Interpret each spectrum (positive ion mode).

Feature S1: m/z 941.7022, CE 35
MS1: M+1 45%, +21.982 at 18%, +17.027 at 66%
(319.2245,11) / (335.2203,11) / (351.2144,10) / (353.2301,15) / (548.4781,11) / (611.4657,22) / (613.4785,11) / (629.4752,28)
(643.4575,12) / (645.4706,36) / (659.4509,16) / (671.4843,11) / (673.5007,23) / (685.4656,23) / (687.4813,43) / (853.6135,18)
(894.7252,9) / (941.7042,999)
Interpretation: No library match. No formula scored well. It comes off at 354 s.

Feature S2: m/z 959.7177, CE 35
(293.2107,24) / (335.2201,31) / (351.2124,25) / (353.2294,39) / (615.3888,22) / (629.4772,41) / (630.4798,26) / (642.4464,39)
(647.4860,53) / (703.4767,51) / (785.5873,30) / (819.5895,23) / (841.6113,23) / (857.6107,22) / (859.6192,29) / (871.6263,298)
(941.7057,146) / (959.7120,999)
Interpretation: Ion formula probably C55H100NaO11+. It comes off at 363 s.
Peak assignments: m/z 293.2107 C18H29O3+; m/z 351.2124 C18H32NaO5+; m/z 353.2294 C18H34NaO5+; m/z 615.3888 C34H56NaO8+; m/z 642.4464 C37H63NaO7+•; m/z 703.4767 C39H68NaO9+; m/z 785.5873 C46H82NaO8+; m/z 841.6113 C49H86NaO9+; m/z 857.6107 C49H86NaO10+; m/z 871.6263 C50H88NaO10+; m/z 941.7057 C55H98NaO10+; m/z 959.7120 C55H100NaO11+ precursor

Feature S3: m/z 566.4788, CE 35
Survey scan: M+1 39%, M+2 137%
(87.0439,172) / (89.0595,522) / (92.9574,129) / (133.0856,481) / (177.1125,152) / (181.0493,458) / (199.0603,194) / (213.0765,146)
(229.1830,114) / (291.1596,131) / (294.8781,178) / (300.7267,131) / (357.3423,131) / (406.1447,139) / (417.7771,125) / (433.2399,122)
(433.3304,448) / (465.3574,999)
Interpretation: Ion formula probably C34H64NO5+. It comes off at 364 s.
Peak assignments: m/z 87.0439 C4H7O2+; m/z 181.0493 C9H9O4+; m/z 199.0603 C9H11O5+; m/z 213.0765 C10H13O5+; m/z 229.1830 C16H23N+•; m/z 291.1596 C17H23O4+; m/z 465.3574 C28H49O5+

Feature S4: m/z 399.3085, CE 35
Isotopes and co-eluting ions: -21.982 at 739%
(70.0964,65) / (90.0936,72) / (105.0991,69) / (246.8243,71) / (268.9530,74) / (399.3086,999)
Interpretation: Ion formula probably C21H44NaO5+. This ion alone may not settle the call. It comes off at 353 s.

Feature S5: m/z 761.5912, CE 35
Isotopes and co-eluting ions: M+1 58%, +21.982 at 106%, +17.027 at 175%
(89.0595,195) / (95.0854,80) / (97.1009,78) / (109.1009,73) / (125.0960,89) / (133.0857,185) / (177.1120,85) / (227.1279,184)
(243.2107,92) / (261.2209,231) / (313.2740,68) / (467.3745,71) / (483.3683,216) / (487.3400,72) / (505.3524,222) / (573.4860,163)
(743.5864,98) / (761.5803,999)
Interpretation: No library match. No formula scored well. Low-mass fragments fit 125.0960 C8H13O+, 109.1009 C8H13+, 97.1009 C7H13+, 95.0854 C7H11+, 89.0595 C4H9O2+. Commonly read as 89.0595 (polyethylene glycol unit), though other structures fit. It comes off at 364 s.

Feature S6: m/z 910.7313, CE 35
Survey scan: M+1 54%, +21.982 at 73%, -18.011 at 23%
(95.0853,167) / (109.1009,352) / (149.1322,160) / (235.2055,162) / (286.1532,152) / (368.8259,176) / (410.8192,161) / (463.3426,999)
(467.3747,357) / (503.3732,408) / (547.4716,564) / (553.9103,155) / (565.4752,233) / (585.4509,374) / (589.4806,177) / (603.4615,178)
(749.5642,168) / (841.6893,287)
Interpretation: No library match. No formula scored well. Low-mass fragments fit 149.1322 C11H17+, 109.1009 C8H13+, 95.0853 C7H11+. It comes off at 360 s.

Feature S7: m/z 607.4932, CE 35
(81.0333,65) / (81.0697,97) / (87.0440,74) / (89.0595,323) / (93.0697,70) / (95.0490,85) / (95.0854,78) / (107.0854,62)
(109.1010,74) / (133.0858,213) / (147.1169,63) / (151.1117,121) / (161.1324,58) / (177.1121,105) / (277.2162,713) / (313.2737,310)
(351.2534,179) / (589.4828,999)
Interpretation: Ion formula probably C37H67O6+. The spectrum may be mixed. It comes off at 356 s.
Peak assignments: m/z 81.0333 C5H5O+; m/z 81.0697 C6H9+; m/z 87.0440 C4H7O2+; m/z 93.0697 C7H9+; m/z 95.0490 C6H7O+; m/z 95.0854 C7H11+; m/z 107.0854 C8H11+; m/z 109.1010 C8H13+; m/z 147.1169 C11H15+; m/z 151.1117 C10H15O+; m/z 161.1324 C12H17+; m/z 277.2162 C18H29O2+; m/z 313.2737 C19H37O3+; m/z 351.2534 C21H35O4+; m/z 589.4828 C37H65O5+

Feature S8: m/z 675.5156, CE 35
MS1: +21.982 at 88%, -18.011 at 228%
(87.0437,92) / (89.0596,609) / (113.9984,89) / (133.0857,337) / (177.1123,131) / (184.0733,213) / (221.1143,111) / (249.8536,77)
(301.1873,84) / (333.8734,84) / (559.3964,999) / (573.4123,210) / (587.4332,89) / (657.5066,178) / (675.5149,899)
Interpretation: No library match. Ranked ion formulas (unconfirmed): C36H71N2O9+ 0.88. Top candidate: [M+H]+ of C36H70N2O9. Assuming C36H71N2O9+: assigned ions: 657.5066 C36H69N2O8+, 573.4123 C30H57N2O8+, 559.3964 C29H55N2O8+, 87.0437 C4H7O2+. It comes off at 357 s.

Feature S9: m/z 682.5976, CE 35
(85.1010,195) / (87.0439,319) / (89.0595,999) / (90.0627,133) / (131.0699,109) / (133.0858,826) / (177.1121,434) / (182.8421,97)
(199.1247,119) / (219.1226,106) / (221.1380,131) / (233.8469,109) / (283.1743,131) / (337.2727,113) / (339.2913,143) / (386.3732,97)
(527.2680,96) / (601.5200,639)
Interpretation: Ion formula probably C41H80NO6+. The spectrum may be mixed. It comes off at 365 s.
Peak assignments: m/z 85.1010 C6H13+; m/z 87.0439 C4H7O2+; m/z 131.0699 C6H11O3+; m/z 219.1226 C10H19O5+; m/z 337.2727 C21H37O3+; m/z 339.2913 C24H37N+•; m/z 601.5200 C39H69O4+

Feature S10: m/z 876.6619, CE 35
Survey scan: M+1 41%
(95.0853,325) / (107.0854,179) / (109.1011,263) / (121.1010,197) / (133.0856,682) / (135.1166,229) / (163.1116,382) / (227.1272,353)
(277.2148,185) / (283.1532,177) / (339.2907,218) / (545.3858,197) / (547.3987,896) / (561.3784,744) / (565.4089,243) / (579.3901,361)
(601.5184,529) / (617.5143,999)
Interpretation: Ion formula probably C44H94NO15+. This spectrum alone may not be enough to confirm it. It comes off at 359 s.
Peak assignments: m/z 95.0853 C7H11+; m/z 107.0854 C8H11+; m/z 109.1011 C8H13+; m/z 121.1010 C9H13+; m/z 135.1166 C10H15+; m/z 163.1116 C11H15O+; m/z 227.1272 C12H19O4+; m/z 277.2148 C18H29O2+; m/z 283.1532 C15H23O5+; m/z 339.2907 C24H37N+•

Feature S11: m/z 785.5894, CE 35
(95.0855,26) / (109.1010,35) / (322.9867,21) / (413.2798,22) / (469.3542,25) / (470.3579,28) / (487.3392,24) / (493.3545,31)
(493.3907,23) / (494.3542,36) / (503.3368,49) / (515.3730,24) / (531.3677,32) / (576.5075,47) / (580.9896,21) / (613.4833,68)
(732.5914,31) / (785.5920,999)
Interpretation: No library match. No formula scored well. Low-mass fragments fit 109.1010 C8H13+, 95.0855 C7H11+. It comes off at 354 s.

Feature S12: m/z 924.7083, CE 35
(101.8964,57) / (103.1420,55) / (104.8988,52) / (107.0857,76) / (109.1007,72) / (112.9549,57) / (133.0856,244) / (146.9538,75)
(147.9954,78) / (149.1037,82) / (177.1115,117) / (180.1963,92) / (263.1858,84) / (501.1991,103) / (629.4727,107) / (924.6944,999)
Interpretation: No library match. No formula scored well. Low-mass fragments fit 109.1007 C8H13+, 107.0857 C8H11+. The spectrum may be mixed. It comes off at 358 s.

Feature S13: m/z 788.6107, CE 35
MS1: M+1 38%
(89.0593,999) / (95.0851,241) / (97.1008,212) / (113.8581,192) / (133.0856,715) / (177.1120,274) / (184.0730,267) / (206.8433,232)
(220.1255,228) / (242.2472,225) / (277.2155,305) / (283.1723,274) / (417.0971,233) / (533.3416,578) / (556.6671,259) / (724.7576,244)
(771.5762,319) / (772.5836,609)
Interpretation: Ion formula probably C40H86NO13+. It comes off at 359 s.

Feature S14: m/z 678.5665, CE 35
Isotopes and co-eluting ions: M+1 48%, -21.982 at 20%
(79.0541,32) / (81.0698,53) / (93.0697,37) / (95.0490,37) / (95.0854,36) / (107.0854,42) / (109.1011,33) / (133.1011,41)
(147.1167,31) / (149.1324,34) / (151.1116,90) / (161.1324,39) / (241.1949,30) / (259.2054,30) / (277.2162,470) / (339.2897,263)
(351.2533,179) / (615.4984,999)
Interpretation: Likely formula C41H72O6 ([M+NH4]+, ion C41H76NO6+). It comes off at 360 s.
Peak assignments: m/z 81.0698 C6H9+; m/z 107.0854 C8H11+; m/z 151.1116 C10H15O+; m/z 277.2162 C18H29O2+; m/z 339.2897 C21H39O3+; m/z 351.2533 C21H35O4+; m/z 615.4984 C39H67O5+

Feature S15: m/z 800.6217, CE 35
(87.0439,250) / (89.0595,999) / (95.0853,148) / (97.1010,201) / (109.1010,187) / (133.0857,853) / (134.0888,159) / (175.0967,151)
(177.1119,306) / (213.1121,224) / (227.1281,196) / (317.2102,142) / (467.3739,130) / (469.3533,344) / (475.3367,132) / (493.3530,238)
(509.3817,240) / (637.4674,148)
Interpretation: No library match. No formula scored well. Low-mass fragments fit 109.1010 C8H13+, 97.1010 C7H13+, 95.0853 C7H11+, 89.0595 C4H9O2+, 87.0439 C4H7O2+. Commonly read as 89.0595 (polyethylene glycol unit), though other structures fit. The spectrum may be mixed. It comes off at 359 s.

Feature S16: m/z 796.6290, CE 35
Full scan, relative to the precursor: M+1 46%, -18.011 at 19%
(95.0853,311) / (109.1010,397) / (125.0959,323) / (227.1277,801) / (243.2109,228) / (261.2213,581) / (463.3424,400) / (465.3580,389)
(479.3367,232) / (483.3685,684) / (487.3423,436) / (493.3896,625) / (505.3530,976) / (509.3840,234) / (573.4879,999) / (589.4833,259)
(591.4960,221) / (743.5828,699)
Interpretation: Ion formula probably C46H86NO9+. It comes off at 360 s.
Peak assignments: m/z 95.0853 C7H11+; m/z 109.1010 C8H13+; m/z 125.0959 C8H13O+; m/z 227.1277 C12H19O4+; m/z 243.2109 C18H27+; m/z 261.2213 C18H29O+; m/z 463.3424 C28H47O5+; m/z 465.3580 C28H49O5+; m/z 479.3367 C28H47O6+; m/z 483.3685 C28H51O6+; m/z 493.3896 C30H53O5+; m/z 509.3840 C30H53O6+; m/z 573.4879 C37H65O4+; m/z 589.4833 C37H65O5+; m/z 591.4960 C37H67O5+; m/z 743.5828 C46H79O7+

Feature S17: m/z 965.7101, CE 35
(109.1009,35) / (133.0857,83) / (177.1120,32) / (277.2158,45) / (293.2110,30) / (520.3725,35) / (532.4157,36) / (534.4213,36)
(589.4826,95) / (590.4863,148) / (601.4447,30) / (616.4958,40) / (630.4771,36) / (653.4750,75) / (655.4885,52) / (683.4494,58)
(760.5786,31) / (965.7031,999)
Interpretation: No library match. No formula scored well. Low-mass fragments fit 109.1009 C8H13+. The spectrum may be mixed. It comes off at 357 s.

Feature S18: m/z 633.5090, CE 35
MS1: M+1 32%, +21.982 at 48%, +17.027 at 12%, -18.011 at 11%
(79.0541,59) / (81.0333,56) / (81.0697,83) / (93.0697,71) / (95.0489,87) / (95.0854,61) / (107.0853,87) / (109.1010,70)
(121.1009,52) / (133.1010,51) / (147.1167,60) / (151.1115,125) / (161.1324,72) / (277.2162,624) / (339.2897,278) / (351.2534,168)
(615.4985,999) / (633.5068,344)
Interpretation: Ion formula probably C39H69O6+. It comes off at 360 s.
Peak assignments: m/z 79.0541 C6H7+; m/z 81.0333 C5H5O+; m/z 81.0697 C6H9+; m/z 93.0697 C7H9+; m/z 95.0489 C6H7O+; m/z 95.0854 C7H11+; m/z 107.0853 C8H11+; m/z 109.1010 C8H13+; m/z 121.1009 C9H13+; m/z 147.1167 C11H15+; m/z 151.1115 C10H15O+; m/z 161.1324 C12H17+; m/z 277.2162 C18H29O2+; m/z 339.2897 C21H39O3+; m/z 351.2534 C21H35O4+; m/z 615.4985 C39H67O5+; m/z 633.5068 C39H69O6+ precursor

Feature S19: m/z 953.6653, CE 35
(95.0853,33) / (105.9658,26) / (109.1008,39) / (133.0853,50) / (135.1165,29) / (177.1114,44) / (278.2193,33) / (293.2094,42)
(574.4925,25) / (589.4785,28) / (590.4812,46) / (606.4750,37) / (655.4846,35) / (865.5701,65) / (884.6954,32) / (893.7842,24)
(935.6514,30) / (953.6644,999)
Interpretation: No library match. No formula scored well. Neutral losses: H2O to 935.6514. Low-mass fragments fit 135.1165 C10H15+, 109.1008 C8H13+, 95.0853 C7H11+. The spectrum may be mixed. It comes off at 363 s.

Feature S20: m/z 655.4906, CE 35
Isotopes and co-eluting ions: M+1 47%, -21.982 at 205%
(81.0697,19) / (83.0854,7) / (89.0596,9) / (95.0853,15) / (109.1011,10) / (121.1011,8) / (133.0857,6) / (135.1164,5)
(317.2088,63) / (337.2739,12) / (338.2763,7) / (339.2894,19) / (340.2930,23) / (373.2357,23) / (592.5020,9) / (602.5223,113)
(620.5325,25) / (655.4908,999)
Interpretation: Ion formula probably C39H68NaO6+. It comes off at 362 s.

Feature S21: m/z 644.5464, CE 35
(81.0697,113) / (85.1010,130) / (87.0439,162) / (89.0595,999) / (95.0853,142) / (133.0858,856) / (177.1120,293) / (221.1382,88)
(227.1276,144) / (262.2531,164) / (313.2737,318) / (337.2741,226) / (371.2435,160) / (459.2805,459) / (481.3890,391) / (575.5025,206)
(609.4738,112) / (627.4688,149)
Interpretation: Ion formula probably C37H74NO7+. The spectrum may be mixed. It comes off at 354 s.
Peak assignments: m/z 81.0697 C6H9+; m/z 85.1010 C6H13+; m/z 87.0439 C4H7O2+; m/z 95.0853 C7H11+; m/z 227.1276 C12H19O4+; m/z 262.2531 C18H32N+; m/z 313.2737 C19H37O3+; m/z 337.2741 C21H37O3+

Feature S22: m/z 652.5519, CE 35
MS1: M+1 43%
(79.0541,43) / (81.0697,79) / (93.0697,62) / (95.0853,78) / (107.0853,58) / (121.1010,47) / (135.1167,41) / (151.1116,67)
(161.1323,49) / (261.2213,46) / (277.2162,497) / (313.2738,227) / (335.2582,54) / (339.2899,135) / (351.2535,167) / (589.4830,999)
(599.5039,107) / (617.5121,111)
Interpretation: Likely formula C39H70O6 ([M+NH4]+, ion C39H74NO6+). It comes off at 355 s.
Peak assignments: m/z 79.0541 C6H7+; m/z 81.0697 C6H9+; m/z 93.0697 C7H9+; m/z 95.0853 C7H11+; m/z 107.0853 C8H11+; m/z 121.1010 C9H13+; m/z 135.1167 C10H15+; m/z 151.1116 C10H15O+; m/z 161.1323 C12H17+; m/z 261.2213 C18H29O+; m/z 277.2162 C18H29O2+; m/z 313.2738 C19H37O3+; m/z 335.2582 C21H35O3+; m/z 339.2899 C21H39O3+; m/z 351.2535 C21H35O4+; m/z 589.4830 C37H65O5+; m/z 599.5039 C39H67O4+; m/z 617.5121 C39H69O5+

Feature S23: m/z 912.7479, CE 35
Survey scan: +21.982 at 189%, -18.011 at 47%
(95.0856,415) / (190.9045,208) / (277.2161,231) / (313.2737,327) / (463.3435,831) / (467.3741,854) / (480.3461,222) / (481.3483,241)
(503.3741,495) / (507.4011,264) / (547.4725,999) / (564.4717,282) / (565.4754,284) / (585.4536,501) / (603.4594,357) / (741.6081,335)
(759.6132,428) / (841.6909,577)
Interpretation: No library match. No formula scored well. Low-mass fragments fit 95.0856 C7H11+. It comes off at 357 s.

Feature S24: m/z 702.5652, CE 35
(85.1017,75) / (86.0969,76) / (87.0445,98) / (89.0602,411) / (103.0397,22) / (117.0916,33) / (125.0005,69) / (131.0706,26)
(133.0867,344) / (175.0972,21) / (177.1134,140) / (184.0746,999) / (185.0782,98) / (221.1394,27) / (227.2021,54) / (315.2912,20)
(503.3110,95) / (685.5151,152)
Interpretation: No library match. No formula scored well. Low-mass fragments fit 89.0602 C4H9O2+, 87.0445 C4H7O2+, 86.0969 C5H12N+, 85.1017 C6H13+. Commonly read as 89.0602 (polyethylene glycol unit), though other structures fit. The spectrum may be mixed. It comes off at 354 s.

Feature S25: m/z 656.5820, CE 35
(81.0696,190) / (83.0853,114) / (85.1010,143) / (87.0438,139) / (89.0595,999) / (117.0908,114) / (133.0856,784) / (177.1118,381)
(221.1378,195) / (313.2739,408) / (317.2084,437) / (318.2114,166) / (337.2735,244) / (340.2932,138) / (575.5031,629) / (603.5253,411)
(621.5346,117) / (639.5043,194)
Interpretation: Ion formula probably C39H78NO6+. The spectrum may be mixed. It comes off at 360 s.
Peak assignments: m/z 81.0696 C6H9+; m/z 83.0853 C6H11+; m/z 85.1010 C6H13+; m/z 87.0438 C4H7O2+; m/z 117.0908 C6H13O2+; m/z 313.2739 C19H37O3+; m/z 337.2735 C21H37O3+; m/z 575.5031 C37H67O4+

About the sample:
Source: Homo sapiens
Mass spectrometer: Obitrap ID-X Tribrid
This injection: method: reversed-phase C18, positive ESI, lipidomics; time: 2-10 days (fresh, pre-placement); clinical group: deceased body donor; material: tibial bone; decomposition stage: Fresh
Project: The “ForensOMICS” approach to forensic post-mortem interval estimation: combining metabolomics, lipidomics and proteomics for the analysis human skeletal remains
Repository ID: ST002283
